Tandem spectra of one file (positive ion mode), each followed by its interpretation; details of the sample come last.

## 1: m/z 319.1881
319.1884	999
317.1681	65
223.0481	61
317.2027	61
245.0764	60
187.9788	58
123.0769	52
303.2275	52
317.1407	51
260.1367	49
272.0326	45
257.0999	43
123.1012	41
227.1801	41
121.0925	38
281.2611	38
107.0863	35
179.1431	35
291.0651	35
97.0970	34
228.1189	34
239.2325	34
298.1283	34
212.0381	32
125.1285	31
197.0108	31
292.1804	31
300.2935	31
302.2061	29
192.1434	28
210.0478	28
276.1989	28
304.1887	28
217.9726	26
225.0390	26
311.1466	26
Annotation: Best ion formula, uncertain: C19H27O4+. May be an in-source fragment. RT 233 s.

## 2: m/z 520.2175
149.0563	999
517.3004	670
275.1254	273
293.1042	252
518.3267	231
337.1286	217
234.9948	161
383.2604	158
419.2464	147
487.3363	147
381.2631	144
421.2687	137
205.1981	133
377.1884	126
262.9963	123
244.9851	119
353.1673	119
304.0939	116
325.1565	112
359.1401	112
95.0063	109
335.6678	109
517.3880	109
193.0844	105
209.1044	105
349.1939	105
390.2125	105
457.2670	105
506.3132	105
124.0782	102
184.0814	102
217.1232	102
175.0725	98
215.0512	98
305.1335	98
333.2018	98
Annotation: The ion is C26H34NO10+. Another ion of the same compound would help confirm this. RT 253 s.

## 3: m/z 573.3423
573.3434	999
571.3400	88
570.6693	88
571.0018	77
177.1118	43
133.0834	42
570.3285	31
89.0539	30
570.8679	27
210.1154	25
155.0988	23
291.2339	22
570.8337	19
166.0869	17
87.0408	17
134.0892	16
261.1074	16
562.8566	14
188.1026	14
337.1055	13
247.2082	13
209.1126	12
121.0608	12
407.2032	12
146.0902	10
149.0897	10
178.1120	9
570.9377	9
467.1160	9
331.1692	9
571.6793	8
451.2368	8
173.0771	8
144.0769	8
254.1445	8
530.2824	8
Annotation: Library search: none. No confident formula. Fragments with one fitting formula: 149.0897 C5H13N2O3+, 146.0902 C5H12N3O2+. RT 279 s.

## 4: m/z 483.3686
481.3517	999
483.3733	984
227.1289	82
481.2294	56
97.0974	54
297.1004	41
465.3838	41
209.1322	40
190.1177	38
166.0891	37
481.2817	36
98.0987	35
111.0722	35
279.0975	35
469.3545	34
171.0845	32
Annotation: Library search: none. Tentative formulas, best first: C28H51O6+ 0.14. RT 330 s.

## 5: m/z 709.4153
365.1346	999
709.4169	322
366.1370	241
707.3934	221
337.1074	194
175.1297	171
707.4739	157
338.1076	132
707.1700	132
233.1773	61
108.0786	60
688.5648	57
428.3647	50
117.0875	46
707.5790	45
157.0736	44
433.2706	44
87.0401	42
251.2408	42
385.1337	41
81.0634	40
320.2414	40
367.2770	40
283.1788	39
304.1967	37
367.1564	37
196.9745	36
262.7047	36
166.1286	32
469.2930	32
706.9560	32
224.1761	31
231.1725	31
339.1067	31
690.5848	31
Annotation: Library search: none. No confident formula. RT 352 s.

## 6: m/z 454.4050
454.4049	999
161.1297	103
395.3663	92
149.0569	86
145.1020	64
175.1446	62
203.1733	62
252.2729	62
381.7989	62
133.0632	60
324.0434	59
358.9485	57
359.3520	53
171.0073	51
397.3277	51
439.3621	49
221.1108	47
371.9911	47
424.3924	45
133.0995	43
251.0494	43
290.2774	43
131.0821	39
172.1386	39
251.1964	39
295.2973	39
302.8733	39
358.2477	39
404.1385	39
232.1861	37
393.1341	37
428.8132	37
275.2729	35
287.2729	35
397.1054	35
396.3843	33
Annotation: Best ion formula, uncertain: C31H52NO+. Another ion of the same compound would help confirm this. RT 359 s.

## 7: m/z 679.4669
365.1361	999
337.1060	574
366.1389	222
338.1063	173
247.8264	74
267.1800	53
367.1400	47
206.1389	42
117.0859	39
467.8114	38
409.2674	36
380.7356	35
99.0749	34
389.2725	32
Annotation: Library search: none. Tentative formulas, best first: C41H63N2O6+ 0.16. RT 378 s.

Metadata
Species: Homo sapiens
Acquired on: maXis
This injection: clinical group: healthy; material: skin
Data set: DrugMetabolism
MassIVE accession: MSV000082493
